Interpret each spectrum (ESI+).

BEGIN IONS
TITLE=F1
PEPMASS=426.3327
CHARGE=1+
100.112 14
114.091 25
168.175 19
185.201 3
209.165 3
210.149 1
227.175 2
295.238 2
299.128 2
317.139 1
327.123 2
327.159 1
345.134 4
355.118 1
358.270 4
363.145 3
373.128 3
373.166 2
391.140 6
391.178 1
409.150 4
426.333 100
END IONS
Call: Mass differences fit C5H8 to 358.270. Low-mass fragments fit 168.175 C11H22N+, 114.091 C6H12NO+, 100.112 C6H14N+. Formula candidates: C23H44N3O4+, score 0.44. RT 4.4 min.

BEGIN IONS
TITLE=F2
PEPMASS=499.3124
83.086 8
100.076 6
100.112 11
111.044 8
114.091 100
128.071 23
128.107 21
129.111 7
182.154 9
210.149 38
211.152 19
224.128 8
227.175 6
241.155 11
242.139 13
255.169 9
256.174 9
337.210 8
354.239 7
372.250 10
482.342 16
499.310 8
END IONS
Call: Low-mass fragments fit 128.107 C7H14NO+, 128.071 C6H10NO2+, 114.091 C6H12NO+. Formula candidates: C24H43N4O7+, score 0.17. RT 4.5 min.

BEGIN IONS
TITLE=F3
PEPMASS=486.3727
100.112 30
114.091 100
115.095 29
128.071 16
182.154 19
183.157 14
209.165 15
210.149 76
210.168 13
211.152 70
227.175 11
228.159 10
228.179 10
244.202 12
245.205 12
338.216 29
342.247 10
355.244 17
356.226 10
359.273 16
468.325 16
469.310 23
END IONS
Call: Ion C25H49N4O5+, likely [M+H]+ of C25H48N4O5; structure open. The selected precursor is its M+1 isotope peak. Estimated probability 0.84. RT 4.5 min.

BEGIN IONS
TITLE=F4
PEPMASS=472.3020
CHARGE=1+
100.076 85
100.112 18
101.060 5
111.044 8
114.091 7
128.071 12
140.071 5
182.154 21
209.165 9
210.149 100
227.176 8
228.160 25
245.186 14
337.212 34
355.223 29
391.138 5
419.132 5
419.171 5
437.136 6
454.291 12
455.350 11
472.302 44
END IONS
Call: Mass differences fit H2O to 454.291. Fragment formulas: 355.223 C18H31N2O5+, 337.212 C18H29N2O4+, 210.149 C12H20NO2+, 100.076 C5H10NO+. Ion C23H42N3O7+, likely [M+H]+ of C23H41N3O7; structure open. Likely class: Carboxylic acids and derivatives. Estimated probability 0.83. RT 4.6 min.

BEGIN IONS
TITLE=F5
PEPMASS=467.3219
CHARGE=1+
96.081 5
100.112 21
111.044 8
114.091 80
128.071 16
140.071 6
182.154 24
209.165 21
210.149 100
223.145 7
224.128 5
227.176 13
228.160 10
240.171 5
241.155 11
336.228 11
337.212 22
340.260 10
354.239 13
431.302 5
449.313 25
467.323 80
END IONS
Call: Fragments: 449.313 C24H41N4O4+, 337.212 C18H29N2O4+, 210.149 C12H20NO2+, 209.165 C12H21N2O+, 182.154 C11H20NO+, 114.091 C6H12NO+. Ion C24H43N4O5+, likely [M+H]+ of C24H42N4O5; structure open. Estimated probability 0.82. RT 4.7 min.

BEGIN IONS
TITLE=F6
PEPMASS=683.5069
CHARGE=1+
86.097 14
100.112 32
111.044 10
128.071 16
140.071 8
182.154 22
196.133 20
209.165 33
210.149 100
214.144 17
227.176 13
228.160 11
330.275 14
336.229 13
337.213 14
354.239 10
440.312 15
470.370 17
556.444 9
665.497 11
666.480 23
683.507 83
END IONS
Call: Mass differences fit NH3 to 666.480, H2O to 665.497. Peaks explained: 210.149 C12H20NO2+, 209.165 C12H21N2O+. Ion C35H67N6O7+, likely [M+H]+ of C35H66N6O7; structure open. Estimated probability 0.82. RT 4.9 min.

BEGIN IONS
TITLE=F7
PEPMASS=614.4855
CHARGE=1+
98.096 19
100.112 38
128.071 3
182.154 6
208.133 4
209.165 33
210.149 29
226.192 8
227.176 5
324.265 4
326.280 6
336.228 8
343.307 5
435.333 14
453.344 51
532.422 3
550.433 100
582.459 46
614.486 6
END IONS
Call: Mass differences fit CH4O to 582.459. Low-mass fragments fit 100.112 C6H14N+, 98.096 C6H12N+. RT 5.1 min.

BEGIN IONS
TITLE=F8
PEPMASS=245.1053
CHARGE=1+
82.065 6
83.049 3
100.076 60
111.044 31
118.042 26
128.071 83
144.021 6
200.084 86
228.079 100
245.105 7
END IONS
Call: Mass differences fit NH3 to 228.079. Best ion formula, uncertain: C15H14N2Na+. This ion alone may not settle the call. Some main peaks are unassigned, so the spectrum may be mixed. RT 5.1 min.

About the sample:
Source given for the study: environmental samples
Acquired on: Q Exactive
Study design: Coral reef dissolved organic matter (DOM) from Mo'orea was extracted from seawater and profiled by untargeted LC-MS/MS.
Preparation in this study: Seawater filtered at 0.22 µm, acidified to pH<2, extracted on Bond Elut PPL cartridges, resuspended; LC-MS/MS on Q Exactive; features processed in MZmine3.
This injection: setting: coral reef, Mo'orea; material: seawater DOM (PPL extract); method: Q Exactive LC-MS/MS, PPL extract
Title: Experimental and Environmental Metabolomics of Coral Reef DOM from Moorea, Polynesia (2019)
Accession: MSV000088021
